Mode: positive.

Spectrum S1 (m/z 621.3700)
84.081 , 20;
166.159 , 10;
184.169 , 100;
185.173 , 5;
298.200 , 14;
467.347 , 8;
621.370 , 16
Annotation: By mass alone: 166.159 C11H20N+, 84.081 C5H10N+. Often a marker: 84.081 (lysine or pipecolate immonium); isomers are possible. No confident formula. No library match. RT 2.8 min.

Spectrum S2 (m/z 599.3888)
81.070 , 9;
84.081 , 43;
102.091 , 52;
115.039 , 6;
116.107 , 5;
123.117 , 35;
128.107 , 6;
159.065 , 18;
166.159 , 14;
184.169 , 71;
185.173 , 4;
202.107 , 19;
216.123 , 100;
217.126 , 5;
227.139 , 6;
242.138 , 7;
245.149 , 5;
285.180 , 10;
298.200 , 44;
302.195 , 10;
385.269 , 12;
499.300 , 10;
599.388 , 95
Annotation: Best ion formula, uncertain: C31H55N2O9+. (p = 0.67). RT 2.8 min.
Fragment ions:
  81.070 C6H9+
  84.081 C5H10N+
  102.091 C5H12NO+
  115.039 C5H7O3+
  116.107 C6H14NO+
  123.117 C9H15+
  128.107 C7H14NO+
  159.065 C7H11O4+
  166.159 C11H20N+
  184.169 C11H22NO+
  202.107 C9H16NO4+
  216.123 C10H18NO4+
  227.139 C11H19N2O3+
  242.138 C12H20NO4+
  245.149 C11H21N2O4+
  285.180 C14H25N2O4+
  298.200 C16H28NO4+
  302.195 C15H28NO5+
  385.269 C20H37N2O5+
  499.300 C25H43N2O8+
  599.388 C31H55N2O9+ precursor

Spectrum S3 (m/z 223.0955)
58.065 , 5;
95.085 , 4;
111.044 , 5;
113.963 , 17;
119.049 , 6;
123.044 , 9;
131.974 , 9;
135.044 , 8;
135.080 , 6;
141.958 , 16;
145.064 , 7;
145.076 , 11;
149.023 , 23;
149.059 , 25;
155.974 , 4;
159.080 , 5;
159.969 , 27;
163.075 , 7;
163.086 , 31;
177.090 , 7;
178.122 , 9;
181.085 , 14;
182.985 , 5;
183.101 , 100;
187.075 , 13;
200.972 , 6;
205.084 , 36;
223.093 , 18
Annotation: C12H15O4+; most likely C12H14O4 as [M+H]+. No structure assigned. (p = 0.89). RT 2.9 min.
Fragment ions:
  95.085 C7H11+
  111.044 C6H7O2+
  119.049 C8H7O+
  123.044 C7H7O2+
  135.044 C8H7O2+ (loss of C4H8O2)
  135.080 C9H11O+ (loss of C3H4O3)
  145.064 C10H9O+ (loss of C2H6O3)
  149.023 C8H5O3+ (loss of C4H10O)
  149.059 C9H9O2+ (loss of C3H6O2)
  159.080 C11H11O+ (loss of CH2O2 + H2O)
  163.075 C10H11O2+ (loss of C2H4O2)
  177.090 C11H13O2+ (loss of CH2O2)
  181.085 C10H13O3+ (loss of C2H2O)
  187.075 C12H11O2+ (loss of 2 H2O)

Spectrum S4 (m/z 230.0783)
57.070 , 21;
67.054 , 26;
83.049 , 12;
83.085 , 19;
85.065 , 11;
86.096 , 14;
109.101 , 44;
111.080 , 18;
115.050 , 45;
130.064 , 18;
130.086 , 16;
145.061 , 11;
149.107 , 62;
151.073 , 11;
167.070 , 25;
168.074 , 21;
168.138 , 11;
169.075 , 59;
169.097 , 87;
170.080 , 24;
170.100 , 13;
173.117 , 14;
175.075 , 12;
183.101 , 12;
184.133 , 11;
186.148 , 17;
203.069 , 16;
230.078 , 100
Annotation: Composition C11H13NNaO3+; not identified further. Another ion of the same compound would help confirm this. RT 2.9 min.

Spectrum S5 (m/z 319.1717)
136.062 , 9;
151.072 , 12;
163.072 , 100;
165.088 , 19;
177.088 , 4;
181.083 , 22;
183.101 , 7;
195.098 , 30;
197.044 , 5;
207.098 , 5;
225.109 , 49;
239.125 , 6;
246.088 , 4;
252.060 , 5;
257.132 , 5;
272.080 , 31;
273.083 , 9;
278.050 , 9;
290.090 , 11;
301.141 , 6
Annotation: [M+H]+ of C11H22N6O5; a weak lead is COCN(CO)c1nc(NCO)nc(N(COC)COC)n1 or something close to it. (p = 0.52). RT 2.9 min.
Fragment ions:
  136.062 C5H6N5+
  163.072 C6H7N6+
  165.088 C6H9N6+
  225.109 C8H13N6O2+ (loss of C3H10O3)
  239.125 C9H15N6O2+ (loss of C2H8O3)
Chance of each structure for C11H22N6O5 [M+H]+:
  COCN(CO)c1nc(NCO)nc(N(COC)COC)n1 (30%)
  COCNc1nc(N(CO)COC)nc(N(CO)COC)n1 (24%)
  none of these (46%)

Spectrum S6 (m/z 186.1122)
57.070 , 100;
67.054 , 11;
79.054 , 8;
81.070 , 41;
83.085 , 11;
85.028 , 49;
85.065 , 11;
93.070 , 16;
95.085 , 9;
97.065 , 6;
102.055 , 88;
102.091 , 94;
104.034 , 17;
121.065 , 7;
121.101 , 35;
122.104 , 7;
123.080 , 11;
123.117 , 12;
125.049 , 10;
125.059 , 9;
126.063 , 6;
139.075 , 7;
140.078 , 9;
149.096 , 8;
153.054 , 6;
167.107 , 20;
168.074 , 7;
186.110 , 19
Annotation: C9H16NO3+; most likely C9H15NO3 as [M+H]+. No structure assigned. (p = 0.82). RT 2.9 min.
Fragment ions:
  57.070 C4H9+
  67.054 C5H7+
  79.054 C6H7+
  81.070 C6H9+
  83.085 C6H11+
  85.028 C4H5O2+
  85.065 C5H9O+
  93.070 C7H9+ (loss of C2H7NO3)
  95.085 C7H11+ (loss of C2H5NO3)
  97.065 C6H9O+ (loss of C3H7NO2)
  102.055 C4H8NO2+ (loss of C5H8O)
  102.091 C5H12NO+ (loss of C4H4O2)
  104.034 C3H6NO3+ (loss of C6H10)
  121.065 C8H9O+ (loss of CH7NO2)
  123.080 C8H11O+ (loss of CH5NO2)
  125.059 C7H9O2+ (loss of C2H7NO)
  139.075 C8H11O2+ (loss of CH5NO)
  186.110 C9H16NO3+ precursor
Chance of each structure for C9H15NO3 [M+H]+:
  CC(=O)CC(=O)NC(=O)CC(C)C (in silico) (7%)
  2-methyl-N-(3-oxobutanoyl)butanamide, CCC(C)C(=O)NC(=O)CC(C)=O (6%)
  N-(3-oxobutanoyl)pentanamide, CCCCC(=O)NC(=O)CC(C)=O (4%)
  none of these (83%)

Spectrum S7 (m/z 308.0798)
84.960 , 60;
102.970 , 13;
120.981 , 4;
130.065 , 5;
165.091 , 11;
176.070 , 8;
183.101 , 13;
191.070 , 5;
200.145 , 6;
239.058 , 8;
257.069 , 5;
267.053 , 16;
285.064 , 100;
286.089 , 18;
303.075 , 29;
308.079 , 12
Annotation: By mass alone: 165.091 C10H13O2+, 130.065 C9H8N+. No confident formula. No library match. RT 2.9 min.

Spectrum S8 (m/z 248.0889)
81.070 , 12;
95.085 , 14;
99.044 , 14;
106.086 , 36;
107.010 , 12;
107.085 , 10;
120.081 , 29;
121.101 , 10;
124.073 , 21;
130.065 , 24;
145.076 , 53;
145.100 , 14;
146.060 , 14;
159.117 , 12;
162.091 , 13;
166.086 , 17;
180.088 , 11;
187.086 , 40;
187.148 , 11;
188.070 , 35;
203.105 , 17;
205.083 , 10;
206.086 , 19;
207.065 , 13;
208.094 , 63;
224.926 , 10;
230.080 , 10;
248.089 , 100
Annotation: Best ion formula, uncertain: C11H15NNaO4+. This scan alone may not settle the call. (p = 0.81). RT 2.9 min.
Fragment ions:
  81.070 C6H9+
  95.085 C7H11+
  99.044 C5H7O2+
  106.086 C4H12NO2+
  107.010 C4H4NaO2+
  107.085 C8H11+
  120.081 C8H10N+
  121.101 C9H13+
  124.073 C5H11NNaO+
  130.065 C9H8N+
  146.060 C9H8NO+
  162.091 C10H12NO+ (loss of CH3NaO3)
  166.086 C9H12NO2+ (loss of C2H3NaO2)
  188.070 C11H10NO2+ (loss of H5NaO2)
  205.083 C10H14NaO3+ (loss of HNCO)
  207.065 C11H11O4+ (loss of H4NNa)
  248.089 C11H15NNaO4+ precursor

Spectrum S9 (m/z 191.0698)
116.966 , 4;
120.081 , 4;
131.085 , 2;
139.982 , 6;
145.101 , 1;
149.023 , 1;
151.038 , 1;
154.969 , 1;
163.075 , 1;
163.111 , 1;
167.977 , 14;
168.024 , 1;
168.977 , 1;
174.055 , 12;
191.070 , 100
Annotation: By mass alone: 131.085 C10H11+. No confident formula. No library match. RT 2.9 min.

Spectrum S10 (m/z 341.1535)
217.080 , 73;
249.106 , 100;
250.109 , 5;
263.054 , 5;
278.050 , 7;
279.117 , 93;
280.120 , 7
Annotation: C11H22N6NaO5+; most likely C11H22N6O5 as [M+Na]+. No structure assigned. (p = 0.76). RT 2.9 min.
Fragment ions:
  217.080 C6H11N5O4+•
  249.106 C8H14N6NaO2+ (loss of C3H8O3)
  279.117 C9H16N6NaO3+ (loss of C2H6O2)
Chance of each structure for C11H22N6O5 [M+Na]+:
  COCNc1nc(N(CO)COC)nc(N(CO)COC)n1 (20%)
  COCN(CO)c1nc(NCO)nc(N(COC)COC)n1 (17%)
  none of these (63%)

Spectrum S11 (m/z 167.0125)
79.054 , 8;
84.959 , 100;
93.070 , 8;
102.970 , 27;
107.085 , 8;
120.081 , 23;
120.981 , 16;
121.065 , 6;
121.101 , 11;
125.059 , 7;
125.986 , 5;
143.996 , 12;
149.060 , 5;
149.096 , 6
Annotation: Likely calcium adduct ion: CaC5H7N2O2+. (p = 0.86). RT 2.9 min.

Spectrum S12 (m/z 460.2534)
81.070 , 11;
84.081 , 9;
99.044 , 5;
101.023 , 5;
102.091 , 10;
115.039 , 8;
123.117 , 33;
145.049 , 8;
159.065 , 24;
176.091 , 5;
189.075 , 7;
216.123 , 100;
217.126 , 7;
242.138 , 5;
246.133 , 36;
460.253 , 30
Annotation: Best ion formula, uncertain: C22H38NO9+. (p = 0.87). RT 3.0 min.
Fragment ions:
  81.070 C6H9+
  84.081 C5H10N+
  99.044 C5H7O2+
  101.023 C4H5O3+
  102.091 C5H12NO+
  115.039 C5H7O3+
  123.117 C9H15+
  145.049 C6H9O4+
  159.065 C7H11O4+
  176.091 C7H14NO4+
  189.075 C8H13O5+
  216.123 C10H18NO4+
  242.138 C12H20NO4+
  246.133 C11H20NO5+
  460.253 C22H38NO9+ precursor

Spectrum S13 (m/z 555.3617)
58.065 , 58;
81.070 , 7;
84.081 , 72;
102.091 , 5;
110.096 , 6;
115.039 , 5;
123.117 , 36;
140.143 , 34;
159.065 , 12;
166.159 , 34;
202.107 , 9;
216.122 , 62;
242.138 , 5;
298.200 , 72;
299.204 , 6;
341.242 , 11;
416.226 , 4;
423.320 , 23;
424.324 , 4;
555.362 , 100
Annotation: C29H51N2O8+; most likely C29H50N2O8 as [M+H]+. No structure assigned. (p = 0.90). RT 3.0 min.
Fragment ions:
  58.065 C3H8N+
  81.070 C6H9+
  84.081 C5H10N+
  102.091 C5H12NO+
  110.096 C7H12N+
  115.039 C5H7O3+
  123.117 C9H15+
  140.143 C9H18N+
  159.065 C7H11O4+
  166.159 C11H20N+
  202.107 C9H16NO4+
  216.122 C10H18NO4+
  242.138 C12H20NO4+
  298.200 C16H28NO4+
  341.242 C18H33N2O4+
  416.226 C20H34NO8+
  423.320 C24H43N2O4+
  555.362 C29H51N2O8+ precursor

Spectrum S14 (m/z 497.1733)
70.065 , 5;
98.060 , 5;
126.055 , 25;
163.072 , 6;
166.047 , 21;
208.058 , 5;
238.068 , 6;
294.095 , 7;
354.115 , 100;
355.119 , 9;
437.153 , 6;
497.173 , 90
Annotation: C20H30N2NaO11+; most likely C20H30N2O11 as [M+Na]+. No structure assigned. (p = 0.82). RT 3.0 min.
Fragment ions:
  70.065 C4H8N+
  98.060 C5H8NO+
  126.055 C6H8NO2+
  163.072 C8H12NaO2+
  166.047 C6H9NNaO3+
  208.058 C8H11NNaO4+
  238.068 C9H13NNaO5+
  294.095 C12H17NNaO6+
  354.115 C14H21NNaO8+
  437.153 C18H26N2NaO9+ (loss of C2H4O2)
  497.173 C20H30N2NaO11+ precursor

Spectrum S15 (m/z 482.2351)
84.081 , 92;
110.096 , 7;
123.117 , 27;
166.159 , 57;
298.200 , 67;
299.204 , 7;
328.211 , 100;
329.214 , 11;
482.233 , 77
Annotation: C22H37NNaO9+; most likely C22H37NO9 as [M+Na]+. No structure assigned. Another ion of the same compound would help confirm this. (p = 0.81). RT 3.0 min.
Fragment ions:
  84.081 C5H10N+
  110.096 C7H12N+
  123.117 C9H15+
  166.159 C11H20N+
  298.200 C16H28NO4+
  328.211 C17H30NO5+
  482.233 C22H37NNaO9+ precursor

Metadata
Source: Alternaria
Instrument: Q Exactive
Method: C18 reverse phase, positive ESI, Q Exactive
Material: fungal culture extract
Extract: ethyl acetate
Time: 3 weeks
Dataset: Chemical and Genetic Fungal Diversity
